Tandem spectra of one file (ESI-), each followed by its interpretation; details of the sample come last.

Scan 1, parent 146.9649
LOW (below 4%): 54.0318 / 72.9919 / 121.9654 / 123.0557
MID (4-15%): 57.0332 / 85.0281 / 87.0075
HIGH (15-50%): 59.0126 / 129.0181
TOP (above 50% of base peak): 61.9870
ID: Reads as inorganic or metal-containing ion. This scan alone may not settle the call. The spectrum may be mixed. Retention time: 7.7 min. Collision energy 30.

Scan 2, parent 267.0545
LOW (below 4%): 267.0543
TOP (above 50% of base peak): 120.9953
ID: Ion formula probably C9H15O7S-. Retention time: 7.7 min. Collision energy 30.
Fragment ions: m/z 267.0543 C9H15O7S- (precursor); m/z 120.9953 C3H5O3S- (C6H10O4 lost)

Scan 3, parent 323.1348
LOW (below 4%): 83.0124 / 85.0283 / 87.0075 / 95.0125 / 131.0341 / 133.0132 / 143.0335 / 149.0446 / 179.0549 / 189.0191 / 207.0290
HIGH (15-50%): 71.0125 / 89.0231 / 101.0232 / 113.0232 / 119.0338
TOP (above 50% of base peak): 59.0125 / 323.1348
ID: Formula candidates: C13H23O9- (97% of fragment height); C14H19N4O5- (100% of fragment height). If C13H23O9-: fragments: 149.0446 C5H9O5-, 143.0335 C6H7O4-, 119.0338 C4H7O4-, 113.0232 C5H5O3-, 101.0232 C4H5O3-, 89.0231 C3H5O3-, 85.0283 C4H5O2-, 71.0125 C3H3O2-, 59.0125 C2H3O2-. Retention time: 7.6 min. Collision energy 30.

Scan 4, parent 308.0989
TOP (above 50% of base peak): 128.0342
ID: Likely formula C11H19NO9 ([M-H]-, ion C11H18NO9-). This scan alone may not settle the call. Retention time: 7.6 min. Collision energy 30.
Fragment ions: m/z 128.0342 C5H6NO3- (C6H12O6 lost)
Structure candidates for C11H19NO9 [M-H]-, most likely first: NC(CCC(=O)OC1OC(CO)C(O)C(O)C1O)C(=O)O 34%; none of these 66%

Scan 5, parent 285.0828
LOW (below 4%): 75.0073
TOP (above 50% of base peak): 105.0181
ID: Tentatively O=C(OC(O)C(O)C(O)C(O)C(O)CO)C(O)CO or a related isomer (C9H18O10, [M-H]-). Retention time: 7.6 min. Collision energy 30.
Fragment ions: m/z 105.0181 C3H5O4- (C6H12O6 lost)
Structure candidates, most likely first: O=C(OC(O)C(O)C(O)C(O)C(O)CO)C(O)CO as [M-H]- 39%; O=C(OCC(O)C(O)C(O)CO)C(O)CO as [M+HCOO]- (in silico) 6%; 3-(1,2,3,4,5,6-hexahydroxyhexoxy)-2-hydroxypropanoic acid, O=C(O)C(O)COC(O)C(O)C(O)C(O)C(O)CO as [M-H]- 5%; none of these 50%

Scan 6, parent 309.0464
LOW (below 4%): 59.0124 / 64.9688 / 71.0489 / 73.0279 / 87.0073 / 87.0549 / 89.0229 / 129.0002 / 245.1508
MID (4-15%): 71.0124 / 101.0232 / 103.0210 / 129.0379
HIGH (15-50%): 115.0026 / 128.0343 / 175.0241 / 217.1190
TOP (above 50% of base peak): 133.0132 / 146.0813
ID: Ion formula probably C10H13O11-. Retention time: 7.7 min. Collision energy 30.
Fragment ions: m/z 175.0241 C6H7O6- (C4H6O5 lost); m/z 133.0132 C4H5O5- (C6H8O6 lost); m/z 115.0026 C4H3O4- (C6H10O7 lost); m/z 101.0232 C4H5O3-; m/z 71.0124 C3H3O2-

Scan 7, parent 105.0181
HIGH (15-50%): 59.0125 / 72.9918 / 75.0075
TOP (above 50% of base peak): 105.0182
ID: Ion formula probably C3H5O4-. Retention time: 7.6 min. Collision energy 30.
Fragment ions: m/z 105.0182 C3H5O4- (precursor); m/z 75.0075 C2H3O3- (CH2O lost); m/z 72.9918 C2HO3- (CH4O lost); m/z 59.0125 C2H3O2- (CH2O2 lost)

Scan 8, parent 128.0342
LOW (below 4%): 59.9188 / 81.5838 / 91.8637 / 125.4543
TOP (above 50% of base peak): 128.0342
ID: Composition C5H6NO3-; not identified further. This scan alone may not settle the call. Retention time: 7.8 min. Collision energy 30.

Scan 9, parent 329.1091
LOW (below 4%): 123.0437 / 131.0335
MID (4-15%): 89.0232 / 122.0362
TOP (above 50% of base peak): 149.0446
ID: Mass differences fit C6H12O6 to 149.0446. Low-mass fragments fit 89.0232 C3H5O3-. Formula candidates: C12H17N4O7- (100% of fragment height). Retention time: 7.6 min. Collision energy 30.

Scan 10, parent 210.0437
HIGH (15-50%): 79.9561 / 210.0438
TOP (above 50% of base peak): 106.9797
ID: Likely formula C6H13NO5S ([M-H]-, ion C6H12NO5S-). Likely class: Organic sulfonic acids and derivatives. Retention time: 7.6 min. Collision energy 30.
Fragment ions: m/z 210.0438 C6H12NO5S- (precursor); m/z 106.9797 C2H3O3S- (C4H9NO2 lost)
Structure candidates for C6H13NO5S [M-H]-, most likely first: O=S(=O)(O)CC[N+]1([O-])CCOCC1 (in silico) 12%; CCON(CCS(=O)(=O)O)C(C)=O (in silico) 3%; none of these 85%

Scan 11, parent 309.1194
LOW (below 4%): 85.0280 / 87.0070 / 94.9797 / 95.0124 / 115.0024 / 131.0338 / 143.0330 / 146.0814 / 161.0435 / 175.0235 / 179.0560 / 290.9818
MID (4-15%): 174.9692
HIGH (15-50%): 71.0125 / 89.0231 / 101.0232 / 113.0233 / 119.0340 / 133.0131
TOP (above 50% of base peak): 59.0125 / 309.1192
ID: Formula candidates: C12H21O9- (87% of fragment height); C13H17N4O5- (92% of fragment height). If C12H21O9-: main product ions: 133.0131 C4H5O5-, 119.0340 C4H7O4-, 115.0024 C4H3O4-, 113.0233 C5H5O3-, 101.0232 C4H5O3-, 89.0231 C3H5O3-, 71.0125 C3H3O2-, 59.0125 C2H3O2-. Retention time: 7.8 min. Collision energy 30.

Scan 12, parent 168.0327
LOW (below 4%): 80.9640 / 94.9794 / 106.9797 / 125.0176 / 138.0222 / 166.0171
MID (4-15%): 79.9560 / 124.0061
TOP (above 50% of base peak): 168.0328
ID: Formula candidates: C4H10NO4S- (93% of fragment height). Top candidate: [M-H]- of C4H11NO4S. If C4H10NO4S-: peaks explained: 138.0222 C3H8NO3S-, 124.0061 C2H6NO3S-, 106.9797 C2H3O3S-, 94.9794 CH3O3S-, 80.9640 HO3S-. Retention time: 7.7 min. Collision energy 30.

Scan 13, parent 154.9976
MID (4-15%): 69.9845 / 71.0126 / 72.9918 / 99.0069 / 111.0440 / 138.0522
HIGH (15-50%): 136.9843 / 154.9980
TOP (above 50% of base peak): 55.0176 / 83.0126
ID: Ion formula probably C6H3O5-. Retention time: 7.8 min. Collision energy 30.
Fragment ions: m/z 154.9980 C6H3O5- (precursor); m/z 99.0069 C4H3O3- (C2O2 lost); m/z 83.0126 C4H3O2- (C2O3 lost); m/z 72.9918 C2HO3- (C4H2O2 lost); m/z 71.0126 C3H3O2- (C3O3 lost); m/z 55.0176 C3H3O- (C3O4 lost)
Structure candidates for C6H4O5 [M-H]-, most likely first: 4,6-dioxopyran-2-carboxylic acid, O=C1C=C(C(=O)O)OC(=O)C1 7%; 2-(2,5-dioxooxolan-3-ylidene)acetic acid, O=C(O)C=C1CC(=O)OC1=O 3%; 3,8,9,10-tetraoxapentacyclo[5.1.1.12,4.01,7.02,4]decan-5-ol, OC1CC23OC2(O3)C23OC12O3 3%; none of these 87%

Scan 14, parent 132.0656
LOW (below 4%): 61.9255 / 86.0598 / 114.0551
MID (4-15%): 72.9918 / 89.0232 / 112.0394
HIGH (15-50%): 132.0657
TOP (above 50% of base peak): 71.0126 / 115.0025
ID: Ion formula probably C5H10NO3-. Much of the strong signal is not assigned to this ion. Retention time: 7.7 min. Collision energy 30.

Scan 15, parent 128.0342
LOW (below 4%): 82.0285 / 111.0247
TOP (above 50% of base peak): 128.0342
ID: Composition C5H6NO3-; not identified further. This scan alone may not settle the call. Retention time: 7.6 min. Collision energy 30.
Fragment ions: m/z 128.0342 C5H6NO3- (precursor); m/z 82.0285 C4H4NO- (CH2O2 lost)

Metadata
Sample origin: Arabidopsis thaliana
MS platform: Thermo Q Exactive HF hybrid Orbitrap
Method: HILIC amide, negative mode
Material: plant tissue
Study: Arabidopsis Nit1 knockout metabolomics
